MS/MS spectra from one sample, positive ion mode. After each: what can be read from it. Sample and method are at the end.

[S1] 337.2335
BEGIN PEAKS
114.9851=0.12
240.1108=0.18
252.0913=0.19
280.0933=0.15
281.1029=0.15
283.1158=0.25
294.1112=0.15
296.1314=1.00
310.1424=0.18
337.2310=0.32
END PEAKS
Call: Best ion formula, uncertain: C18H34NaO4+. Another ion of the same compound would help confirm this. Much of the strong signal is not assigned to this ion. Observed at 437 s.

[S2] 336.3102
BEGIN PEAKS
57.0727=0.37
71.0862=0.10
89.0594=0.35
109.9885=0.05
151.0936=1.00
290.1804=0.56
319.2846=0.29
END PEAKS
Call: Best ion formula, uncertain: C18H42NO4+. This scan alone may not settle the call. Much of the strong signal is not assigned to this ion. Observed at 464 s.

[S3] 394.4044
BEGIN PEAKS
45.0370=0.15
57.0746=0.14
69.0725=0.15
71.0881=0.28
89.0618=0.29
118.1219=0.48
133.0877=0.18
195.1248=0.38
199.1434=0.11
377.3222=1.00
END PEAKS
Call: Low-mass fragments fit 118.1219 C6H16NO+. Observed at 474 s.

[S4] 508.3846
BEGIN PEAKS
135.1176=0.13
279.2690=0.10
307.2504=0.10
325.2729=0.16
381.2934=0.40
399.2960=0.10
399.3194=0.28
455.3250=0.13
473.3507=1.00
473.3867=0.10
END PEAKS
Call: Losses from the precursor: H2O + NH3 to 473.3507. Low-mass fragments fit 135.1176 C10H15+. Observed at 449 s.

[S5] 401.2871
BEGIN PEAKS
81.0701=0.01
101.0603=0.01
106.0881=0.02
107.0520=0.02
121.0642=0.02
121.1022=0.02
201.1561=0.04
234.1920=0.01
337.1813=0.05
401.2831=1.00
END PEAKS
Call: Low-mass fragments fit 121.1022 C9H13+, 106.0881 C4H12NO2+, 81.0701 C6H9+. Observed at 437 s.

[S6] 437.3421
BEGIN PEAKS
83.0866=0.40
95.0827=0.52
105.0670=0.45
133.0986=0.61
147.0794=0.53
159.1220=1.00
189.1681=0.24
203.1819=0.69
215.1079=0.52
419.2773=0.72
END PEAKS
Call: Best ion formula, uncertain: C30H45O2+. This scan alone may not settle the call. Observed at 451 s.

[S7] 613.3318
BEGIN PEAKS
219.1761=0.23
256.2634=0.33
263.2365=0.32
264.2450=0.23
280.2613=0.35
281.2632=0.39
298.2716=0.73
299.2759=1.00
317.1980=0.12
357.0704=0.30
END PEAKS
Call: Unassigned. Observed at 458 s.

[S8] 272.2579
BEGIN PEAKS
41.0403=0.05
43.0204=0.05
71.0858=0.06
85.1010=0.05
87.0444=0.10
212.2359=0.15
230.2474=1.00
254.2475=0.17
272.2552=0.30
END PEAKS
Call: Tentatively N-dodecyl-N-(2-hydroxyethyl)acetamide, CCCCCCCCCCCCN(CCO)C(C)=O or a related isomer (C16H33NO2, [M+H]+). Likely class: Carboxylic acids and derivatives. Estimated probability 0.67. Observed at 459 s.
Candidates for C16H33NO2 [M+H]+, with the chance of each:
  67% N-dodecyl-N-(2-hydroxyethyl)acetamide, CCCCCCCCCCCCN(CCO)C(C)=O
  33% other
Peaks:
  m/z 71.0858 C5H11+
  m/z 85.1010 C6H13+
  m/z 87.0444 C4H7O2+
  m/z 212.2359 C14H30N+ (loss of C2H4O2)
  m/z 230.2474 C14H32NO+ (loss of C2H2O)
  m/z 254.2475 C16H32NO+ (loss of H2O)

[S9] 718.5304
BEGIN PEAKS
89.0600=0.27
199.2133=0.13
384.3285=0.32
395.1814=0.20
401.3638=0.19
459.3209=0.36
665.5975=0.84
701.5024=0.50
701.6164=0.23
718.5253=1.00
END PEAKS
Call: Losses from the precursor: NH3 to 701.5024. Low-mass fragments fit 89.0600 C4H9O2+. Observed at 449 s.

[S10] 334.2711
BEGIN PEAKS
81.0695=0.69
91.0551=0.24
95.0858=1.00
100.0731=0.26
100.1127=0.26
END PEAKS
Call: Low-mass fragments fit 100.1127 C6H14N+, 95.0858 C7H11+, 91.0551 C7H7+. Observed at 473 s.

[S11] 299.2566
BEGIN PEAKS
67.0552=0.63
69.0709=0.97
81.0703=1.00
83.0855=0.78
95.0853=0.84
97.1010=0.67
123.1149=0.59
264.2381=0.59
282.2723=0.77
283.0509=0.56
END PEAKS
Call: Ion formula C18H35O3+; adduct and structure open. Another ion of the same compound would help confirm this. Much of the strong signal is not assigned to this ion. Observed at 442 s.

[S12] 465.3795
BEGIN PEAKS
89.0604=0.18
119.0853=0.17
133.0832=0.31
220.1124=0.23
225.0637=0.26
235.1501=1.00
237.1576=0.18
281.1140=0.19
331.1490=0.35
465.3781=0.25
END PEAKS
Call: Best ion formula, uncertain: C25H53O7+. This scan alone may not settle the call. Observed at 474 s.

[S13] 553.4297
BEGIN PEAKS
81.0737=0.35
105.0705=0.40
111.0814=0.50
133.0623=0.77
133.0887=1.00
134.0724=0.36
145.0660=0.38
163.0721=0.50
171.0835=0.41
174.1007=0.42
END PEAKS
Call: Best ion formula, uncertain: C29H61O9+. Another ion of the same compound would help confirm this. Observed at 474 s.

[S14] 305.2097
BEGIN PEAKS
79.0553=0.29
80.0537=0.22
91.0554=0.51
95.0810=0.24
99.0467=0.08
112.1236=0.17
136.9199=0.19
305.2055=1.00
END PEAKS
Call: C19H29O3+; most likely C19H28O3 as [M+H]+. No structure assigned. This scan alone may not settle the call. Estimated probability 0.85. Observed at 445 s.
Peaks:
  m/z 79.0553 C6H7+
  m/z 91.0554 C7H7+

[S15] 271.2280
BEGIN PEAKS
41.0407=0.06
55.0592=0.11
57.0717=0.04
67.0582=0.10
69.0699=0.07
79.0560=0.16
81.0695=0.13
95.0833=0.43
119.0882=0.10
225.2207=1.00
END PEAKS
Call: Best ion formula, uncertain: C16H31O3+. Another ion of the same compound would help confirm this. Estimated probability 0.57. Observed at 474 s.
Peaks:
  m/z 69.0699 C5H9+
  m/z 81.0695 C6H9+
  m/z 225.2207 C15H29O+ (loss of CH2O2)

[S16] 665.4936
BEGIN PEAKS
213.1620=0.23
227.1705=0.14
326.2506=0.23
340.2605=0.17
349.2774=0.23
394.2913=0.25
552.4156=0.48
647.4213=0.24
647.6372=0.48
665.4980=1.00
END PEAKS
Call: Not annotated. Observed at 448 s.

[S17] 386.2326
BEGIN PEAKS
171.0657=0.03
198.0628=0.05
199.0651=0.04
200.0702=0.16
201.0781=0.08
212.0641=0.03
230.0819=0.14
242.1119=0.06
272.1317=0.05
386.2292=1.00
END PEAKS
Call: No annotation. Observed at 467 s.

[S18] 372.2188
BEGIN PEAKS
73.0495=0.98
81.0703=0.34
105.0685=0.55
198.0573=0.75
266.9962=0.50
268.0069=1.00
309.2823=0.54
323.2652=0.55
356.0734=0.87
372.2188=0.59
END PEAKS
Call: Low-mass fragments fit 81.0703 C6H9+. Observed at 467 s.

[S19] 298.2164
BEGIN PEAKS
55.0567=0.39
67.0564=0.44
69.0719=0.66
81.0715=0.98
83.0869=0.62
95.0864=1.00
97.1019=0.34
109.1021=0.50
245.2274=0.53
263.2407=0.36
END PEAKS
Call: Low-mass fragments fit 109.1021 C8H13+, 97.1019 C7H13+, 95.0864 C7H11+, 83.0869 C6H11+, 81.0715 C6H9+. Observed at 447 s.

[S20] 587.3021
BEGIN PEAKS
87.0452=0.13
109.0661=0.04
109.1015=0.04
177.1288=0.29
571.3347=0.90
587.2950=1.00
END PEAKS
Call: Best ion formula, uncertain: C32H44KN4O4+. Another ion of the same compound would help confirm this. Observed at 465 s.

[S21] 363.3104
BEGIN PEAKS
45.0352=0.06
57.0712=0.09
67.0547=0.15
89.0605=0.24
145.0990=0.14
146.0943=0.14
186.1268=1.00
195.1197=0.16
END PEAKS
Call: Best ion formula, uncertain: C20H43O5+. Another ion of the same compound would help confirm this. Estimated probability 0.66. Observed at 465 s.
Peaks:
  m/z 57.0712 C4H9+
  m/z 67.0547 C5H7+

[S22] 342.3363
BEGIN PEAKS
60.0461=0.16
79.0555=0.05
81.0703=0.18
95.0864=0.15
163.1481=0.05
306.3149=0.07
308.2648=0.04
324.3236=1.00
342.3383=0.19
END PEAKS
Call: C21H44NO2+; most likely C21H43NO2 as [M+H]+. No structure assigned. Observed at 469 s.

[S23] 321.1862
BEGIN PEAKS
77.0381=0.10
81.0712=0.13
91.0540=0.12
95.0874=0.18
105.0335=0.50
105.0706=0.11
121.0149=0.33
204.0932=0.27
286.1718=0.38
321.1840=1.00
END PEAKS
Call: Low-mass fragments fit 105.0706 C8H9+, 81.0712 C6H9+. Observed at 467 s.

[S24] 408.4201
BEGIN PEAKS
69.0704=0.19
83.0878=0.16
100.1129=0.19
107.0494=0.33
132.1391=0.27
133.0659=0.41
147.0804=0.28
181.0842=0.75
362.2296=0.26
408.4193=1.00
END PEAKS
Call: Low-mass fragments fit 132.1391 C7H18NO+, 100.1129 C6H14N+, 69.0704 C5H9+. Observed at 469 s.

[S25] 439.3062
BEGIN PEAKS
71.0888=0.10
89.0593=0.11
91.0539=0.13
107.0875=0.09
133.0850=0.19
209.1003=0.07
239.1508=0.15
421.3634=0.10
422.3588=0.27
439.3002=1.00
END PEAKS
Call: Low-mass fragments fit 89.0593 C4H9O2+. Observed at 474 s.

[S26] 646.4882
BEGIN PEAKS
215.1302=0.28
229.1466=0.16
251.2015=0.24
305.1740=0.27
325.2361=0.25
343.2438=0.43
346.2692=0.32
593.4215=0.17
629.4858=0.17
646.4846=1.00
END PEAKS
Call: Unassigned. Observed at 463 s.

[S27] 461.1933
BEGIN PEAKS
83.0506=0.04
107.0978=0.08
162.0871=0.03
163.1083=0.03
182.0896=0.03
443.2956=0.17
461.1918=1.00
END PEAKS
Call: Ion formula C26H30NaO6+; adduct and structure open. Another ion of the same compound would help confirm this. Observed at 447 s.

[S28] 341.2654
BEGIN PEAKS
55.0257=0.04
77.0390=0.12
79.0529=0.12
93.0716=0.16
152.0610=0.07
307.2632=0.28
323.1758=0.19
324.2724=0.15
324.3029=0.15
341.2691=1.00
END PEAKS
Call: Best ion formula, uncertain: C18H38NaO4+. Another ion of the same compound would help confirm this. Observed at 463 s.

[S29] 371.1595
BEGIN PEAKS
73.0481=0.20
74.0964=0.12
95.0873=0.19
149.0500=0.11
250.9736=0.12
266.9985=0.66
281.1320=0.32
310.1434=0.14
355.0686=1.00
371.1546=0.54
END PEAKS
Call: Low-mass fragments fit 95.0873 C7H11+, 74.0964 C4H12N+. Observed at 447 s.

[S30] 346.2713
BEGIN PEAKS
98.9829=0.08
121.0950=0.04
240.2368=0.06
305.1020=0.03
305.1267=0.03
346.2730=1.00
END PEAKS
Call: Best ion formula, uncertain: C20H37NNaO2+. Another ion of the same compound would help confirm this. Observed at 449 s.

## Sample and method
Source given for the study: unidentified soil organisms
MS platform: TripleTOF 5600
Sample: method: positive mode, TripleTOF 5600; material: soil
Study: Nitrogen deposition soil samples
Repository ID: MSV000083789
